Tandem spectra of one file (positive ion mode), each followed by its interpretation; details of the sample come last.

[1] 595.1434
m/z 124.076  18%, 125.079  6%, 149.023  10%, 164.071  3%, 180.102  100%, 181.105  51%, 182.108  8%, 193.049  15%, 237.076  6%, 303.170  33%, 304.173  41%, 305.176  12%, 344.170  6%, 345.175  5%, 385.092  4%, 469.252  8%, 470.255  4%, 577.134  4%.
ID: Ion formula C30H27O13+; adduct and structure open. This scan alone may not settle the call. Much of the strong signal is not assigned to this ion. The spectrum may be mixed. Elutes at 12.4 min. Collision energy 30.

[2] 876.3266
m/z 73.029  23% C3H5O2+, 87.044  24% C4H7O2+, 89.060  82% C4H9O2+, 110.036  12% C6H6O2+•, 133.086  38%, 149.023  100% C8H5O3+, 177.112  13% C8H17O4+, 193.049  100% C10H9O4+, 206.057  15% C11H10O4+•, 237.076  44% C12H13O5+, 281.102  16% C14H17O6+, 385.092  21% C20H17O8+, 429.118  18% C22H21O9+, 577.134  28%, 621.160  80%, 622.163  20%, 665.187  13%, 841.291  16% C42H49O18+ loss of H2O + NH3.
ID: Ion C42H54NO19+, likely [M+NH4]+ of C42H50O19; structure open. Estimated probability 0.79. Elutes at 12.5 min. Collision energy 30.
Chance of each structure for C42H50O19 [M+NH4]+: O=C(OCCOCCO)c1ccc(C(=O)OCCOCCOC(=O)c2ccc(C(=O)OCCOCCOC(=O)c3ccc(C(=O)OCCOCCOCCO)cc3)cc2)cc1 (in silico), p=0.17; something else, p=0.83

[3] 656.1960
m/z 59.050  19% C3H7O+, 73.029  16% C3H5O2+, 87.044  15% C4H7O2+, 89.060  42% C4H9O2+, 110.036  12% C6H6O2+•, 117.091  7% C6H13O2+, 133.086  22%, 149.023  57% C8H5O3+, 177.112  10% C8H17O4+, 184.044  9% C4H10NO7+, 193.049  75% C10H9O4+, 206.058  14% C11H10O4+•, 237.076  100% C12H13O5+, 302.078  11% C16H14O6+•, 385.092  18% C20H17O8+, 429.118  37% C22H21O9+, 577.134  25% C30H25O12+ loss of C2H9NO2, 621.160  47% C32H29O13+ loss of H2O + NH3.
ID: Tentatively O=C(OCCO)c1ccc(C(=O)OCCOC(=O)c2ccc(C(=O)OCCOC(=O)c3ccc(C(=O)OCCO)cc3)cc2)cc1 or a related isomer (C32H30O14, [M+NH4]+). Estimated probability 0.52. Elutes at 12.4 min. Collision energy 30.
Chance of each structure for C32H30O14 [M+NH4]+: O=C(OCCO)c1ccc(C(=O)OCCOC(=O)c2ccc(C(=O)OCCOC(=O)c3ccc(C(=O)OCCO)cc3)cc2)cc1, p=0.41; O=C(OCCO)c1cccc(C(=O)OCCOC(=O)c2ccc(C(=O)OCCOC(=O)c3cccc(C(=O)OCCO)c3)cc2)c1, p=0.07; something else, p=0.52

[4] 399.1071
m/z 59.050  2% C3H7O+, 81.070  2% C6H9+, 95.086  3% C7H11+, 105.070  3% C8H9+, 107.086  3% C8H11+, 109.101  5%, 127.112  4%, 145.101  4% C11H13+, 149.023  10% C8H5O3+, 159.117  3%, 163.039  8% C9H7O3+, 193.050  15% C10H9O4+, 207.065  48% C11H11O4+, 253.196  3%, 363.306  3%, 373.092  9% C19H17O8+ loss of C2H2, 381.316  21%, 399.108  100% precursor.
ID: Ion formula probably C21H19O8+. This spectrum alone may not be enough to confirm it. Estimated probability 0.66. Elutes at 12.4 min. Collision energy 30.

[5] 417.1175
m/z 81.070  4%, 95.086  4%, 107.085  5% C8H11+, 109.101  6% C8H13+, 145.101  6% C11H13+, 149.023  12% C8H5O3+, 159.117  5% C12H15+, 163.039  22% C9H7O3+, 193.050  28% C10H9O4+, 207.065  100% C11H11O4+, 208.068  5%, 237.076  52% C12H13O5+, 255.212  3%, 373.091  12% C19H17O8+ loss of C2H4O, 381.316  13%, 385.093  4%, 399.108  20% C21H19O8+ loss of H2O, 399.326  25%.
ID: [M+H]+ of C21H20O9; best candidate, uncertain: COC(=O)c1ccc(C(=O)OCCOC(=O)c2ccc(C(=O)OCCO)cc2)cc1. Estimated probability 0.62. Elutes at 12.4 min. Collision energy 30.
Chance of each structure for C21H20O9 [M+H]+: COC(=O)c1ccc(C(=O)OCCOC(=O)c2ccc(C(=O)OCCO)cc2)cc1, p=0.62; something else, p=0.38

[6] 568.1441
m/z 59.050  6% C3H7O+, 73.029  4%, 87.044  5% C4H7O2+, 89.060  22% C4H9O2+, 101.060  6% C5H9O2+, 110.036  7%, 133.086  11%, 149.023  75% C8H5O3+, 184.044  6% C4H10NO7+, 193.050  100% C10H9O4+, 194.053  5%, 206.058  13% C11H10O4+•, 280.065  3%, 302.079  27% C16H14O6+•, 341.066  3%, 385.092  33% C20H17O8+, 533.108  11% C28H21O11+ loss of H2O + NH3, 551.119  4%.
ID: Tentatively O=C(O)c1ccc(C(=O)OCCOC(=O)c2ccc(C(=O)OCCOC(=O)c3ccc(C(=O)O)cc3)cc2)cc1 or a related isomer (C28H22O12, [M+NH4]+). Estimated probability 0.50. Elutes at 12.4 min. Collision energy 30.
Chance of each structure for C28H22O12 [M+NH4]+: O=C(O)c1ccc(C(=O)OCCOC(=O)c2ccc(C(=O)OCCOC(=O)c3ccc(C(=O)O)cc3)cc2)cc1, p=0.35; O=C(O)c1ccccc1C(=O)OCCOC(=O)c1ccccc1C(=O)OCCOC(=O)c1ccccc1C(=O)O (in silico), p=0.04; something else, p=0.61

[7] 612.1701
m/z 59.050  13% C3H7O+, 73.029  4% C3H5O2+, 87.044  6% C4H7O2+, 89.060  15% C4H9O2+, 110.036  6%, 117.091  3%, 133.086  8%, 149.023  58% C8H5O3+, 193.050  100% C10H9O4+, 194.053  5%, 206.058  5%, 237.076  47% C12H13O5+, 302.079  8%, 341.065  6% C18H13O7+, 385.092  36% C20H17O8+, 429.118  19% C22H21O9+, 577.134  40% C30H25O12+ loss of H2O + NH3, 578.138  6%.
ID: Tentatively O=C(O)c1ccc(C(=O)OCCOC(=O)c2ccc(C(=O)OCCOC(=O)c3ccc(C(=O)OCCO)cc3)cc2)cc1 or a related isomer (C30H26O13, [M+NH4]+). Class: Carboxylic acids and derivatives. Estimated probability 0.51. Elutes at 12.4 min. Collision energy 30.
Chance of each structure for C30H26O13 [M+NH4]+: O=C(O)c1ccc(C(=O)OCCOC(=O)c2ccc(C(=O)OCCOC(=O)c3ccc(C(=O)OCCO)cc3)cc2)cc1, p=0.26; something else, p=0.74

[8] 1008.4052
m/z 87.044  14% C4H7O2+, 89.060  83% C4H9O2+, 133.086  50%, 149.023  100% C8H5O3+, 177.112  19% C8H17O4+, 193.050  88% C10H9O4+, 237.076  36% C12H13O5+, 281.102  12% C14H17O6+, 385.092  17% C20H17O8+, 429.118  13% C22H21O9+, 577.134  39%, 621.160  81%, 622.163  15%, 665.186  27%, 709.212  17%, 973.368  12% C48H61O21+ loss of H2O + NH3, 991.380  26% C48H63O22+ loss of NH3, 1008.404  26% precursor.
ID: Ion formula probably C48H66NO22+. Estimated probability 0.74. Elutes at 12.4 min. Collision energy 30.

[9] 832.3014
m/z 73.029  23% C3H5O2+, 87.044  25% C4H7O2+, 89.060  73% C4H9O2+, 110.036  15% C6H6O2+•, 133.086  39%, 149.023  100% C8H5O3+, 177.112  13% C8H17O4+, 193.050  100% C10H9O4+, 206.058  16% C11H10O4+•, 237.076  52% C12H13O5+, 281.102  14% C14H17O6+, 385.092  23% C20H17O8+, 429.118  21% C22H21O9+, 577.134  30%, 621.160  78%, 622.164  16%, 665.186  11%, 797.265  21% C40H45O17+ loss of H2O + NH3.
ID: Ion formula probably C40H50NO18+. Estimated probability 0.68. Elutes at 12.4 min. Collision energy 30.
Chance of each structure for C40H46O18 [M+NH4]+: O=C(OCCOCCO)c1ccc(C(=O)OCCOCCOC(=O)c2ccc(C(=O)OCCOCCOC(=O)c3ccc(C(=O)OCCOCCO)cc3)cc2)cc1, p=0.14; O=C(OCCOCCOCCO)c1ccc(C(=O)OCCOC(=O)c2ccc(C(=O)OCCOC(=O)c3ccc(C(=O)OCCOCCOCCO)cc3)cc2)cc1 (in silico), p=0.03; something else, p=0.83

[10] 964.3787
m/z 87.044  16% C4H7O2+, 89.060  86% C4H9O2+, 133.086  50%, 149.023  100% C8H5O3+, 177.112  19% C8H17O4+, 193.050  96% C10H9O4+, 237.076  38% C12H13O5+, 281.102  15% C14H17O6+, 385.092  20% C20H17O8+, 429.119  19% C22H21O9+, 577.134  45%, 621.160  99%, 622.164  15%, 665.187  27%, 709.213  22%, 929.346  17% C46H57O20+ loss of H2O + NH3, 947.354  29% C46H59O21+ loss of NH3, 964.380  16% precursor.
ID: Ion C46H62NO21+, likely [M+NH4]+ of C46H58O21; structure open. Estimated probability 0.74. Elutes at 12.4 min. Collision energy 30.
Chance of each structure for C46H58O21 [M+NH4]+: O=C(OCCOCCOCCO)c1ccc(C(=O)OCCOCCOC(=O)c2ccc(C(=O)OCCOCCOC(=O)c3ccc(C(=O)OCCOCCOCCOCCO)cc3)cc2)cc1 (in silico), p=0.06; O=C(OCCOCCO)c1ccc(C(=O)OCCOCCOC(=O)c2ccc(C(=O)OCCOCCOC(=O)c3ccc(C(=O)OCCOCCOCCOCCOCCO)cc3)cc2)cc1 (in silico), p=0.06; something else, p=0.88

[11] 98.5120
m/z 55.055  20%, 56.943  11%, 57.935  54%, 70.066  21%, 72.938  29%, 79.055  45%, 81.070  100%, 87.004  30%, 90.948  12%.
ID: Not annotated. Elutes at 12.4 min. Collision energy 30.

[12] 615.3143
m/z 59.050  4% C3H7O+, 89.060  11%, 110.036  4%, 133.086  6%, 146.058  12% C7H9NNaO+, 149.024  5% C8H5O3+, 188.068  5% C9H11NNaO2+, 190.084  6% C9H13NNaO2+, 193.050  8% C10H9O4+, 202.084  74% C10H13NNaO2+, 206.057  7% C12H9NNaO+, 281.163  4% C16H22N2NaO+, 302.079  4%, 313.152  100% C16H22N2NaO3+, 314.156  7%, 325.153  37% C17H22N2NaO3+, 490.231  4% C26H33N3NaO5+, 615.315  95% precursor.
ID: Likely Urobilinogen, CCC1=C(C)C(Cc2[nH]c(Cc3[nH]c(CC4NC(=O)C(C)=C4CC)c(C)c3CCC(=O)O)c(CCC(=O)O)c2C)NC1=O (C33H44N4O6, [M+Na]+). Estimated probability 0.72. Elutes at 12.4 min. Collision energy 30.
Chance of each structure for C33H44N4O6 [M+Na]+: Urobilinogen, CCC1=C(C)C(Cc2[nH]c(Cc3[nH]c(CC4NC(=O)C(C)=C4CC)c(C)c3CCC(=O)O)c(CCC(=O)O)c2C)NC1=O, p=0.72; CCC1=C(C)C(Cc2[nH]c(Cc3[nH]c(CC4NC(=O)C(CC)=C4C)c(C)c3CCC(=O)O)c(CCC(=O)O)c2C)NC1=O, p=0.08; something else, p=0.20

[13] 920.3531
m/z 73.029  11% C3H5O2+, 87.044  15% C4H7O2+, 89.060  66% C4H9O2+, 133.086  38%, 149.023  100% C8H5O3+, 177.112  13% C8H17O4+, 193.050  92% C10H9O4+, 237.076  39% C12H13O5+, 281.102  16% C14H17O6+, 385.092  19% C20H17O8+, 429.118  17% C22H21O9+, 577.134  33%, 621.160  78%, 622.164  19%, 665.187  20%, 709.211  13%, 885.314  13% C44H53O19+ loss of H2O + NH3, 903.328  13% C44H55O20+ loss of NH3.
ID: Ion formula probably C44H58NO20+. Estimated probability 0.68. Elutes at 12.4 min. Collision energy 30.

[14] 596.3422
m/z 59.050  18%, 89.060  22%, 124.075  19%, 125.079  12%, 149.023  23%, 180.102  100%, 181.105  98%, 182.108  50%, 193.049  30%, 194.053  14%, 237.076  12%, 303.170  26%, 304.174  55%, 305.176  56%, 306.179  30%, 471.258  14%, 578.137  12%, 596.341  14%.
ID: By mass alone: 124.075 C7H10NO+, 89.060 C4H9O2+, 59.050 C3H7O+. Often a marker: 89.060 (polyethylene glycol unit); isomers are possible. Elutes at 12.4 min. Collision energy 30.

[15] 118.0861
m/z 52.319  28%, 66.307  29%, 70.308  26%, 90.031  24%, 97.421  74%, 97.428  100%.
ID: Ion formula probably C5H12NO2+. This scan alone may not settle the call. Much of the strong signal is not assigned to this ion. Elutes at 12.4 min. Collision energy 30.

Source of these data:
Acquired on: Thermo Scientific Q Exactive Plus
